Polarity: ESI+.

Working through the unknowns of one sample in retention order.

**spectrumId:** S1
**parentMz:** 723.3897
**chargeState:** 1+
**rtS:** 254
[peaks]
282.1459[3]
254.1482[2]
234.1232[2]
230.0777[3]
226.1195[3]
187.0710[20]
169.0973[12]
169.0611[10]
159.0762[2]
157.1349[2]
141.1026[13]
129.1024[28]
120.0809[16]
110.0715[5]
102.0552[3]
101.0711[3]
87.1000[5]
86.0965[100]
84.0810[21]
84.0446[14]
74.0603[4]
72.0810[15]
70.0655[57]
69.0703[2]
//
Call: By mass alone: 169.0611 C7H9N2O3+, 141.1026 C7H13N2O+, 129.1024 C6H13N2O+, 120.0809 C8H10N+, 86.0965 C5H12N+, 84.0810 C5H10N+, 84.0446 C4H6NO+, 72.0810 C4H10N+, 70.0655 C4H8N+. No confident formula. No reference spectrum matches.

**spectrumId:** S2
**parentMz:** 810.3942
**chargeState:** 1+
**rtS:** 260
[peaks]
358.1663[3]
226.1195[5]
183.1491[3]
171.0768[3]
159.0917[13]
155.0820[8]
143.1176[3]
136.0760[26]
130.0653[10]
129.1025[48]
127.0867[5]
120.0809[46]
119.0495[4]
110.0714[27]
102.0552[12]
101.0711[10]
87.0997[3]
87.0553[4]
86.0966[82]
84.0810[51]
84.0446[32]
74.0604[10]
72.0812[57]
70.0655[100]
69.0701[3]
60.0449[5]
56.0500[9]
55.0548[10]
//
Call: By mass alone: 159.0917 C10H11N2+, 155.0820 C7H11N2O2+, 136.0760 C8H10NO+, 130.0653 C9H8N+, 129.1025 C6H13N2O+, 127.0867 C6H11N2O+, 120.0809 C8H10N+, 110.0714 C5H8N3+, 102.0552 C4H8NO2+, 101.0711 C4H9N2O+, 86.0966 C5H12N+, 84.0810 C5H10N+, 84.0446 C4H6NO+, 74.0604 C3H8NO+, 72.0812 C4H10N+, 70.0655 C4H8N+, 60.0449 C2H6NO+, 56.0500 C3H6N+, 55.0548 C4H7+. No confident formula. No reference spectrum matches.

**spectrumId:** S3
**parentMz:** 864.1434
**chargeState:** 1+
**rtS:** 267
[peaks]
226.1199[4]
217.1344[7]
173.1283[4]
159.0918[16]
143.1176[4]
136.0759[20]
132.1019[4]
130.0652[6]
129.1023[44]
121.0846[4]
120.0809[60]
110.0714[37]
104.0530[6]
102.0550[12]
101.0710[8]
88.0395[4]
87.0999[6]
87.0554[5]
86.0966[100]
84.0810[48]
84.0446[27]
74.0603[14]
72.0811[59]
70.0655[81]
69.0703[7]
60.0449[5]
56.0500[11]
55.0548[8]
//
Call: By mass alone: 159.0918 C10H11N2+, 136.0759 C8H10NO+, 130.0652 C9H8N+, 129.1023 C6H13N2O+, 120.0809 C8H10N+, 110.0714 C5H8N3+, 102.0550 C4H8NO2+, 101.0710 C4H9N2O+, 86.0966 C5H12N+, 84.0810 C5H10N+, 84.0446 C4H6NO+, 74.0603 C3H8NO+, 72.0811 C4H10N+, 70.0655 C4H8N+, 69.0703 C5H9+, 56.0500 C3H6N+, 55.0548 C4H7+. No confident formula. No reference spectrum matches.

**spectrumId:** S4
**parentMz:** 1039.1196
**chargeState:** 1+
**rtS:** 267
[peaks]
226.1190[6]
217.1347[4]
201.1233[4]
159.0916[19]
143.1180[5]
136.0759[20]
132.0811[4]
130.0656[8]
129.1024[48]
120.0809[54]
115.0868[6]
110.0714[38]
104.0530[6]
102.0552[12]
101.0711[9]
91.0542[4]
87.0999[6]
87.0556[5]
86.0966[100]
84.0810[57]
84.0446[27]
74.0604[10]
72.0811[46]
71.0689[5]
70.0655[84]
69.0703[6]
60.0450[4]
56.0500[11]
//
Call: By mass alone: 159.0916 C10H11N2+, 136.0759 C8H10NO+, 130.0656 C9H8N+, 129.1024 C6H13N2O+, 120.0809 C8H10N+, 115.0868 C5H11N2O+, 110.0714 C5H8N3+, 102.0552 C4H8NO2+, 101.0711 C4H9N2O+, 87.0556 C3H7N2O+, 86.0966 C5H12N+, 84.0810 C5H10N+, 84.0446 C4H6NO+, 74.0604 C3H8NO+, 72.0811 C4H10N+, 70.0655 C4H8N+, 69.0703 C5H9+, 56.0500 C3H6N+. No confident formula. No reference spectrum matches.

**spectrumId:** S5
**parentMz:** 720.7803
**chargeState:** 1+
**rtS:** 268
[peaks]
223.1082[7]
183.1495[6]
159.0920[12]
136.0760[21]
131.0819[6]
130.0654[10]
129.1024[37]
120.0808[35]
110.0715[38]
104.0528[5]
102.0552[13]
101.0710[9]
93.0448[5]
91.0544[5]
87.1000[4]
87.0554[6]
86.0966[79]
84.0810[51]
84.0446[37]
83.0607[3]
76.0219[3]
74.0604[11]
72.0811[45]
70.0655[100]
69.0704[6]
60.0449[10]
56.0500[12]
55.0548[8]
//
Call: By mass alone: 159.0920 C10H11N2+, 136.0760 C8H10NO+, 131.0819 C5H11N2O2+, 130.0654 C9H8N+, 129.1024 C6H13N2O+, 120.0808 C8H10N+, 110.0715 C5H8N3+, 102.0552 C4H8NO2+, 101.0710 C4H9N2O+, 93.0448 C5H5N2+, 87.0554 C3H7N2O+, 86.0966 C5H12N+, 84.0810 C5H10N+, 84.0446 C4H6NO+, 74.0604 C3H8NO+, 72.0811 C4H10N+, 70.0655 C4H8N+, 69.0704 C5H9+, 60.0449 C2H6NO+, 56.0500 C3H6N+, 55.0548 C4H7+. No confident formula. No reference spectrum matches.

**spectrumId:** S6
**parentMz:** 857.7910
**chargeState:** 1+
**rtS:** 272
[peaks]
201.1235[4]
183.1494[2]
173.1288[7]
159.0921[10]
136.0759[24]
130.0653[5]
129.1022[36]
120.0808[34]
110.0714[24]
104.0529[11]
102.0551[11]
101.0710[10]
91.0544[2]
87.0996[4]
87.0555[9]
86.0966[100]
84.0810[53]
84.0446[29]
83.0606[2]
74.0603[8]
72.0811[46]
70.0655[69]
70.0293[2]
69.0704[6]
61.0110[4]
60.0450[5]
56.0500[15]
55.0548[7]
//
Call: By mass alone: 173.1288 C8H17N2O2+, 159.0921 C10H11N2+, 136.0759 C8H10NO+, 120.0808 C8H10N+, 110.0714 C5H8N3+, 102.0551 C4H8NO2+, 101.0710 C4H9N2O+, 87.0555 C3H7N2O+, 86.0966 C5H12N+, 84.0810 C5H10N+, 84.0446 C4H6NO+, 74.0603 C3H8NO+, 72.0811 C4H10N+, 70.0655 C4H8N+, 69.0704 C5H9+, 56.0500 C3H6N+, 55.0548 C4H7+. No confident formula. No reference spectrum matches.

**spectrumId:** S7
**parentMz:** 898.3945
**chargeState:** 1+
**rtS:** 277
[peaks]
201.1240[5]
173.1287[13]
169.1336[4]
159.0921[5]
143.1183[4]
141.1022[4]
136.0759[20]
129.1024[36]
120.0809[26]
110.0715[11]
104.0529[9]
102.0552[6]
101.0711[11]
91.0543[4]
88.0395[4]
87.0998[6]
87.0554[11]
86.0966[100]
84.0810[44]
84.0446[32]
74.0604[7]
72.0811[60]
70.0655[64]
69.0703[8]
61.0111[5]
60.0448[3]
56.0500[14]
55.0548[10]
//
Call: By mass alone: 173.1287 C8H17N2O2+, 159.0921 C10H11N2+, 136.0759 C8H10NO+, 129.1024 C6H13N2O+, 120.0809 C8H10N+, 110.0715 C5H8N3+, 102.0552 C4H8NO2+, 101.0711 C4H9N2O+, 87.0554 C3H7N2O+, 86.0966 C5H12N+, 84.0810 C5H10N+, 84.0446 C4H6NO+, 74.0604 C3H8NO+, 72.0811 C4H10N+, 70.0655 C4H8N+, 69.0703 C5H9+, 56.0500 C3H6N+, 55.0548 C4H7+. No confident formula. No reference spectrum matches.

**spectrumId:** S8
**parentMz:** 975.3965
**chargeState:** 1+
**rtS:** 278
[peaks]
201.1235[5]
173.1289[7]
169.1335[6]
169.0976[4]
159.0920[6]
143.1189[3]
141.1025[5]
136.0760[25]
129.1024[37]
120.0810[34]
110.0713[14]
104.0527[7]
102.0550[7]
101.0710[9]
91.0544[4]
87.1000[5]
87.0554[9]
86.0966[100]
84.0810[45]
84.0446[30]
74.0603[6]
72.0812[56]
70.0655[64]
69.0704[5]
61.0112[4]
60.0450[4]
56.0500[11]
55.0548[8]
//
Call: By mass alone: 173.1289 C8H17N2O2+, 159.0920 C10H11N2+, 136.0760 C8H10NO+, 129.1024 C6H13N2O+, 120.0810 C8H10N+, 110.0713 C5H8N3+, 102.0550 C4H8NO2+, 101.0710 C4H9N2O+, 87.0554 C3H7N2O+, 86.0966 C5H12N+, 84.0810 C5H10N+, 84.0446 C4H6NO+, 74.0603 C3H8NO+, 72.0812 C4H10N+, 70.0655 C4H8N+, 69.0704 C5H9+, 56.0500 C3H6N+, 55.0548 C4H7+. No confident formula. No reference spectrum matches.
